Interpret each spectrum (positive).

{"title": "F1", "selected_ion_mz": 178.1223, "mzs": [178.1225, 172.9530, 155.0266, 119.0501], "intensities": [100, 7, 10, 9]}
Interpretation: Ion formula probably C11H16NO+. RT 196 s.

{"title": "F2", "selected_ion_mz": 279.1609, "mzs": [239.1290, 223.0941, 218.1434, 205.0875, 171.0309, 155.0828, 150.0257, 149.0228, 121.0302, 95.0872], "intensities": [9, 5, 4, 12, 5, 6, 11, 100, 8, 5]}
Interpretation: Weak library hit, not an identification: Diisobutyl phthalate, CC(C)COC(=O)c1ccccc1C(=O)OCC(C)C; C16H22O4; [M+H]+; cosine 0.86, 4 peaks. RT 378 s.

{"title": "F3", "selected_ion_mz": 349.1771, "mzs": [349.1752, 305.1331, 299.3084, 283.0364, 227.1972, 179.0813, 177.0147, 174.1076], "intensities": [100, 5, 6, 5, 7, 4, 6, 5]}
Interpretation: Ion formula probably C21H26NaO3+. This ion alone may not settle the call. RT 381 s.

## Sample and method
Organism: Homo sapiens
Mass spectrometer: maXis impact HD
Extract: 90% ethanol-water
Material: stool (fecal swab)
Method: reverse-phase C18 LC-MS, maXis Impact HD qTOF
Dataset: American Gut Phase 1 - Metabolomics
Tags: human, stool, fecal, metabolome
